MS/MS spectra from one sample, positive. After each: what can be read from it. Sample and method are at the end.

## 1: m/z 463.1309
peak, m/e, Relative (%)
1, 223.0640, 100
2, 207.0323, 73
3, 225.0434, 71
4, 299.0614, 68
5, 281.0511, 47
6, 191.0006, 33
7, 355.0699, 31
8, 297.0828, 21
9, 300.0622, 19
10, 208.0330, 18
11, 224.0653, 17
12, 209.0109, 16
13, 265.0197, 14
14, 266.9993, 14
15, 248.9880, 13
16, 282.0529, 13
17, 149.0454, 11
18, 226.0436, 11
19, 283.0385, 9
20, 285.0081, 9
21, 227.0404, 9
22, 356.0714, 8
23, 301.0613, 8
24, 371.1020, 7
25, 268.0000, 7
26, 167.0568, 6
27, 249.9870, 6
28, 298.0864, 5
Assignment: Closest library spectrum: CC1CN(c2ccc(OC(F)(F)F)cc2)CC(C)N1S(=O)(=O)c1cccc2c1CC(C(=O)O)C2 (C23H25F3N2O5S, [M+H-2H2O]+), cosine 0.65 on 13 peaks; too weak to name it. No confident formula. Retention time: 3.6 min.

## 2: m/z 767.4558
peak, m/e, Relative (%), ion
1, 441.3740, 100, C30H49O2+
2, 423.3664, 60, 
3, 442.3749, 33, 
4, 141.0177, 32, C6H5O4+
5, 424.3677, 24, 
6, 203.1815, 23, 
7, 599.3926, 21, C36H55O7+
8, 159.0284, 20, C6H7O5+
9, 175.1487, 16, C13H19+
10, 201.1636, 15, C15H21+
11, 600.3952, 13, 
12, 215.1805, 13, C16H23+
13, 161.1337, 12, C12H17+
14, 217.1971, 11, 
15, 229.1932, 10, 
16, 135.1163, 9, C10H15+
17, 123.1155, 9, 
18, 233.1918, 9, C16H25O+
19, 133.0500, 9, C5H9O4+
20, 221.1906, 8, C15H25O+
21, 191.1767, 8, 
22, 177.0384, 8, 
23, 443.3768, 8, 
24, 405.3500, 7, C30H45+
25, 243.2108, 7, C18H27+
26, 273.0620, 7, C11H13O8+
27, 163.1493, 6, C12H19+
28, 187.1494, 6, C14H19+
Assignment: Likely Soyasaponin IV, CC1(C)CC(O)C2(C)CCC3(C)C(=CCC4C5(C)CCC(OC6OC(C(=O)O)C(O)C(O)C6OC6OCC(O)C(O)C6O)C(C)(CO)C5CCC43C)C2C1 or a close isomer (C41H66O13, [M+H]+). Retention time: 3.8 min.
Structure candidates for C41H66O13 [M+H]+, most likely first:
- Soyasaponin IV, CC1(C)CC(O)C2(C)CCC3(C)C(=CCC4C5(C)CCC(OC6OC(C(=O)O)C(O)C(O)C6OC6OCC(O)C(O)C6O)C(C)(CO)C5CCC43C)C2C1 0.31
- CC1(C)CC(O)C2(C)CCC3(C)C(=CCC4C5(C)CCC(OC6OC(C(=O)O)C(O)C(O)C6OC6OC(CO)C(O)C6O)C(C)(CO)C5CCC43C)C2C1 0.05
- not listed 0.64

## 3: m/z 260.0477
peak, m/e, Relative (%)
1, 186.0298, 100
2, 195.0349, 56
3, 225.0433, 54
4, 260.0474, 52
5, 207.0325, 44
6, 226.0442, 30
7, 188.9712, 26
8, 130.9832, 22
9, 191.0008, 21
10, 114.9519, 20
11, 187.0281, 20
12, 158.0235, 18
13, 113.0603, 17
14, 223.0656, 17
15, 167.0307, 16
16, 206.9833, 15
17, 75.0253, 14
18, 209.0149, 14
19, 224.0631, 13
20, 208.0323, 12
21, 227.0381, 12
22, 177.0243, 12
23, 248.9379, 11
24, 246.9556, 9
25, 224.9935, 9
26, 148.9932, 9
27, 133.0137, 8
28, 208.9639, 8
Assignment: Reads as metal adduct ion. Retention time: 3.6 min.

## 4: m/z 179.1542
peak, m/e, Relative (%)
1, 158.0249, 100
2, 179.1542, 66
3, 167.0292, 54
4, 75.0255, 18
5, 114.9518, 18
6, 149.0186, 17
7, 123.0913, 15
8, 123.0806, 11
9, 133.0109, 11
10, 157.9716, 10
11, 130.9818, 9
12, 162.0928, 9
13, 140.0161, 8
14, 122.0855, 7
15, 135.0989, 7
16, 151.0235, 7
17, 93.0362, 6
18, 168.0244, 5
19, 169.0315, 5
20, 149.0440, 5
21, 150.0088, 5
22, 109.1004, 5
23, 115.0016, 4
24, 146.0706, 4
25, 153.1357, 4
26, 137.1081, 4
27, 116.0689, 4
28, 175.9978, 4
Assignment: Tentative composition C11H19N2+. A better scan would help confirm this. Some main peaks are unassigned, so the spectrum may be mixed. Retention time: 3.8 min.

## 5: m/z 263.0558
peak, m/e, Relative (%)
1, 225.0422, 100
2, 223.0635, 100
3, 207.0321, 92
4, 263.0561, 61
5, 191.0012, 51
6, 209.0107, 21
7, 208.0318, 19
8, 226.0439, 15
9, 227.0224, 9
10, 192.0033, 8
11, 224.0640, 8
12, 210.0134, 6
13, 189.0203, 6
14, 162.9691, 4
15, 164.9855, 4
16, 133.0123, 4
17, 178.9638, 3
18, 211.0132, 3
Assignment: Reads as siloxane background ion. Retention time: 3.5 min.

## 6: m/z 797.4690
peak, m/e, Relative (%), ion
1, 441.3721, 100, C30H49O2+
2, 423.3631, 82, C30H47O+
3, 442.3773, 39, 
4, 141.0184, 37, C6H5O4+
5, 163.0611, 30, C6H11O5+
6, 424.3670, 28, 
7, 229.1946, 24, C17H25+
8, 599.3923, 23, C36H55O7+
9, 187.1469, 19, 
10, 95.0859, 18, C7H11+
11, 85.0271, 18, 
12, 161.1317, 18, 
13, 217.1937, 17, 
14, 109.1007, 16, C8H13+
15, 797.4695, 16, C42H69O14+ (precursor)
16, 177.0426, 15, 
17, 119.0861, 15, C9H11+
18, 203.1787, 14, C15H23+
19, 175.1501, 13, 
20, 123.1203, 13, 
21, 163.1449, 13, 
22, 133.1024, 12, C10H13+
23, 159.0289, 12, C6H7O5+
24, 600.4030, 12, C36H56O7+•
25, 247.2062, 12, C17H27O+
26, 159.1165, 12, C12H15+
27, 127.0383, 12, C6H7O3+
28, 107.0850, 11, C8H11+
Assignment: Tentatively Soyasaponin III, CC1(C)CC(O)C2(C)CCC3(C)C(=CCC4C5(C)CCC(OC6OC(C(=O)O)C(O)C(O)C6OC6OC(CO)C(O)C(O)C6O)C(C)(CO)C5CCC43C)C2C1 or a related isomer (C42H68O14, [M+H]+). Retention time: 3.8 min.
Structure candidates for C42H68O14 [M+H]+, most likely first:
- Soyasaponin III, CC1(C)CC(O)C2(C)CCC3(C)C(=CCC4C5(C)CCC(OC6OC(C(=O)O)C(O)C(O)C6OC6OC(CO)C(O)C(O)C6O)C(C)(CO)C5CCC43C)C2C1 0.66
- CC1(C)CC2C3=CCC4C5(C)CCC(OC6OC(C(=O)O)C(O)C(O)C6OC6OC(CO)C(O)C(O)C6O)C(C)(CO)C5CCC4(C)C3(C)CCC2(C)CC1O 0.07
- not listed 0.27

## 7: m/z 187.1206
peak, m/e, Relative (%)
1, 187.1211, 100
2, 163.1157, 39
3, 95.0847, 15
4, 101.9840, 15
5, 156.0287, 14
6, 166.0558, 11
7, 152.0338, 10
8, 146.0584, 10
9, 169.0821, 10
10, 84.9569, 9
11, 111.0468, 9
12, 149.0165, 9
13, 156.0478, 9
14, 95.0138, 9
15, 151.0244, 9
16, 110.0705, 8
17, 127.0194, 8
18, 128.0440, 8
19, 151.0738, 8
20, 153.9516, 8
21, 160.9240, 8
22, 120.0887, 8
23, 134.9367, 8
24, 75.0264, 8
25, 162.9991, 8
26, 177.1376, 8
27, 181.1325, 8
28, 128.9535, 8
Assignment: Tentative composition C10H16N2Na+. This ion alone may not settle the call. Retention time: 3.5 min.

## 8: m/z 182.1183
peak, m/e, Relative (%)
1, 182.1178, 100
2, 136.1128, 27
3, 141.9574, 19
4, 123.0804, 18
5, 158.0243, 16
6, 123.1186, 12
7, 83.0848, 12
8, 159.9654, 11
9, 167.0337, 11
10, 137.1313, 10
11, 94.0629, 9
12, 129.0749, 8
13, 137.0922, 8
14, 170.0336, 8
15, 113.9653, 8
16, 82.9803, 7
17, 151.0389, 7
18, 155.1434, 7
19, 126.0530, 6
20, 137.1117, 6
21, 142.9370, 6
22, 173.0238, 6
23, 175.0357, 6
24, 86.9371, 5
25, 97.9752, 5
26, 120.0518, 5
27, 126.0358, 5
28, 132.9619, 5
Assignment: Composition C10H16NO2+; not identified further. Retention time: 3.5 min.

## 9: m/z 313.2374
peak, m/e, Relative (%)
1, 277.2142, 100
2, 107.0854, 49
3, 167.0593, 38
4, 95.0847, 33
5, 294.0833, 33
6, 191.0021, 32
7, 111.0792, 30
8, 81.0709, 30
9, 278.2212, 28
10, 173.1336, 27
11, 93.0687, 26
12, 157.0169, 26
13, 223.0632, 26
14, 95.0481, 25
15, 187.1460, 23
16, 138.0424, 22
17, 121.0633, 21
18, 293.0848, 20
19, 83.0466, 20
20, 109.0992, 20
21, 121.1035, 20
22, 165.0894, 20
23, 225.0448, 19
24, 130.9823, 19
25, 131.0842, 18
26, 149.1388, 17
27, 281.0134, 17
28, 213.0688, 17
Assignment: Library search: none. No confident formula. Low-mass fragments fit 107.0854 C8H11+, 81.0709 C6H9+. Retention time: 3.9 min.

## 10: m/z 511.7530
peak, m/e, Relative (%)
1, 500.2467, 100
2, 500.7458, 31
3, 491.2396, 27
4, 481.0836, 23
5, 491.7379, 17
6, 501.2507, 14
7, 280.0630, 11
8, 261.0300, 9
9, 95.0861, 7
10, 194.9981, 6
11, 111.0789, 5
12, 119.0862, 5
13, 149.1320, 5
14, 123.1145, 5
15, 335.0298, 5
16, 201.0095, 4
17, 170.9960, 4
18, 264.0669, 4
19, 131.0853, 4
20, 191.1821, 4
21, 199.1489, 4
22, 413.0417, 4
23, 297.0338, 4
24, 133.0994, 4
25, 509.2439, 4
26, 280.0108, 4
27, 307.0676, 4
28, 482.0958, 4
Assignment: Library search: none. No confident formula. Low-mass fragments fit 149.1320 C11H17+, 119.0862 C9H11+, 95.0861 C7H11+. Retention time: 3.7 min.

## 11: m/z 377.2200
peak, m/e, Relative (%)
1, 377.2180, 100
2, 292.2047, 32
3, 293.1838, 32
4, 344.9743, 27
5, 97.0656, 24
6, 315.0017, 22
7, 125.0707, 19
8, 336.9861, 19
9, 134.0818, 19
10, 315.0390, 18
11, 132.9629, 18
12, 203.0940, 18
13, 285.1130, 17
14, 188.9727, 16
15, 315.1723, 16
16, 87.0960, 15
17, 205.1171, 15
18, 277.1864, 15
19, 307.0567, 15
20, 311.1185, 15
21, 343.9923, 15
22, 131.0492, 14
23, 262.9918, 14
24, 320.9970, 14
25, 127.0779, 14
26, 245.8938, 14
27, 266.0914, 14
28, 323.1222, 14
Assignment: Tentative composition C22H30N2NaO2+. This ion alone may not settle the call. Some main peaks are unassigned, so the spectrum may be mixed. Retention time: 4.0 min.

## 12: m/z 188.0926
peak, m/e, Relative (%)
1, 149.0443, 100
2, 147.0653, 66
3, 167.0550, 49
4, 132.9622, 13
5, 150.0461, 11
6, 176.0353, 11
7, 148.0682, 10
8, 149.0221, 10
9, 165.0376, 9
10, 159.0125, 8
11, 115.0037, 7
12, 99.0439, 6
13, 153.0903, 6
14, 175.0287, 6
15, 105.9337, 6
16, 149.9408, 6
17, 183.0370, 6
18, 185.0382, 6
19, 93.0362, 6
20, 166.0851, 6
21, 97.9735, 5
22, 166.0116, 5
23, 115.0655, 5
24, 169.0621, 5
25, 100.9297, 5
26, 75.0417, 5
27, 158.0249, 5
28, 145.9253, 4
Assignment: Reads as siloxane background ion. Retention time: 3.9 min.

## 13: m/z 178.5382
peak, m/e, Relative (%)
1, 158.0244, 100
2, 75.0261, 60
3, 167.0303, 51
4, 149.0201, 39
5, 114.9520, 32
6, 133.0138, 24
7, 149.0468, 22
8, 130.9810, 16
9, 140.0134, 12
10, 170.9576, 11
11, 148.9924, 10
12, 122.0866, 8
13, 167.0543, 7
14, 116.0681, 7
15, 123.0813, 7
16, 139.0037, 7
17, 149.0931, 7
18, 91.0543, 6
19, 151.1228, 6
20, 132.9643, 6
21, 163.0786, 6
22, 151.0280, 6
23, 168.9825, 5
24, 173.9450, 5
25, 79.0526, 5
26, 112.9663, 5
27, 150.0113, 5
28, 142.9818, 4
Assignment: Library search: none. No confident formula. Retention time: 3.7 min.

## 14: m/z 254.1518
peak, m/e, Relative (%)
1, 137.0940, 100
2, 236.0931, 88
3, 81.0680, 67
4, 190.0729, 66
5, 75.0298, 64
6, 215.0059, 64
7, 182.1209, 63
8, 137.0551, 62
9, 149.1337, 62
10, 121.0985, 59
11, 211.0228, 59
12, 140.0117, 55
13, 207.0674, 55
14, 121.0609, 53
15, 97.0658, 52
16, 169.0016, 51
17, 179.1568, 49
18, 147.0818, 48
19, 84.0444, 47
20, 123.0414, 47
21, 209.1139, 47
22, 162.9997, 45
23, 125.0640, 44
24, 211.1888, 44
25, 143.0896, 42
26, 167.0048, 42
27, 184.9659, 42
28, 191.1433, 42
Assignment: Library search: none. No confident formula. Low-mass fragments fit 149.1337 C11H17+, 97.0658 C6H9O+, 84.0444 C4H6NO+. Commonly read as 84.0444 (glutamate or glutamine fragment), though other structures fit. Retention time: 3.9 min.

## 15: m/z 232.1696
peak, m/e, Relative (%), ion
1, 232.1703, 100, C15H22NO+ (precursor)
2, 119.0861, 21, C9H11+
3, 98.0595, 6, C5H8NO+
4, 86.0593, 4, C4H8NO+
5, 126.0931, 2, 
6, 123.0774, 2, 
7, 121.0914, 2, 
8, 208.9740, 1, 
9, 93.0351, 1, 
10, 164.9907, 1, 
11, 184.0185, 1, 
12, 115.0534, 1, 
13, 113.0593, 1, 
14, 188.0097, 1, 
15, 115.0737, 1, 
16, 143.0795, 1, 
17, 191.1449, 1, 
18, 84.9562, 1, 
19, 91.0520, 1, 
20, 127.1006, 1, 
21, 167.0312, 1, 
22, 213.0010, 1, 
23, 116.9955, 1, 
24, 157.0116, 1, 
25, 164.0862, 1, 
26, 204.0120, 1, 
27, 189.0898, 1, 
28, 117.0671, 1, 
Assignment: Ion C15H22NO+, likely [M+H]+ of C15H21NO; structure open. Retention time: 3.9 min.

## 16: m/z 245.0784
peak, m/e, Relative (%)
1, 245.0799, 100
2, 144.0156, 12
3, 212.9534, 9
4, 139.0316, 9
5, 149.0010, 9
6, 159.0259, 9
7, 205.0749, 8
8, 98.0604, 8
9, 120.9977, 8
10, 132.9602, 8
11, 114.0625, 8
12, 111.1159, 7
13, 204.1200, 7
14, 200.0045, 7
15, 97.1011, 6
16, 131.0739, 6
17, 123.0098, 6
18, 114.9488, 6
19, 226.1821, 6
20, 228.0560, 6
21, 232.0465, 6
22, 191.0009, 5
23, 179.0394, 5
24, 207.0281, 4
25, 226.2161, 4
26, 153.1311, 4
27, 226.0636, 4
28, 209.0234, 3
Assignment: Tentative composition C12H14NaO4+. A better scan would help confirm this. Retention time: 3.7 min.

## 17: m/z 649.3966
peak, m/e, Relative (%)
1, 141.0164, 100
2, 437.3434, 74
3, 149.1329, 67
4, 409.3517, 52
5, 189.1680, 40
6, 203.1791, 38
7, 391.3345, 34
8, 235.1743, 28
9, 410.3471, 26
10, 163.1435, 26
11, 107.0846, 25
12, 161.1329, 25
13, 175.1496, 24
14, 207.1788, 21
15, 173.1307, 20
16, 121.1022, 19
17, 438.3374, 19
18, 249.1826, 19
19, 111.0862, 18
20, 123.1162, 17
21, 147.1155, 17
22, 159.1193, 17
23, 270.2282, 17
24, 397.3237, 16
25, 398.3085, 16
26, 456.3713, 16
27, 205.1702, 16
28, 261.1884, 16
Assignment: Composition C36H57O10+; not identified further. A better scan would help confirm this. Retention time: 3.8 min.

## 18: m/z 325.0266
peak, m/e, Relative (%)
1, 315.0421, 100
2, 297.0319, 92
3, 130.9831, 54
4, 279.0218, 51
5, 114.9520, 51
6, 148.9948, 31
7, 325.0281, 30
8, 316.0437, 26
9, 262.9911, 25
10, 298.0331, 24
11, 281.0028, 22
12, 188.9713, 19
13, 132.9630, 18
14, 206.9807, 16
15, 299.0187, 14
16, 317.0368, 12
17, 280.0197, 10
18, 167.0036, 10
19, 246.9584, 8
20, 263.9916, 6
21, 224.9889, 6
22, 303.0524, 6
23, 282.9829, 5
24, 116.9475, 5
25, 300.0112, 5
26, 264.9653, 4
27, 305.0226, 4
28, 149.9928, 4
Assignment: Reads as calcium adduct ion (CaC9H17O8S+). Retention time: 3.6 min.

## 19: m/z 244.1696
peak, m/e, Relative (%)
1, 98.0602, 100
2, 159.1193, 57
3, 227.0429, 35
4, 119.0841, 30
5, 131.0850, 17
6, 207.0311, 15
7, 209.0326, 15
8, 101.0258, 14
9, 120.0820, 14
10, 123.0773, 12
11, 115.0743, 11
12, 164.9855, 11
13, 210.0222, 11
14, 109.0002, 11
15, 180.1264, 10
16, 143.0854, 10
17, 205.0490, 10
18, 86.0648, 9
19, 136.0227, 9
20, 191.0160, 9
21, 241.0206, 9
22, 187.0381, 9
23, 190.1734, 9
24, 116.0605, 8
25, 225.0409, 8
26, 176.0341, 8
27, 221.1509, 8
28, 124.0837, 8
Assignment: Tentative composition C16H22NO+. Retention time: 4.0 min.

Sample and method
Sample origin: Eggerthella lenta
MS platform: maXis
Preparation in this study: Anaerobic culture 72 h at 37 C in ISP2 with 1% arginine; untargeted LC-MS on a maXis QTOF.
Time: 72 h
Method: maXis
Strain: CC75D52
Setting: anaerobic, 37 C
Medium: ISP2 with 1% arginine
Project: UCSF E lenta cultures of 30 isolates
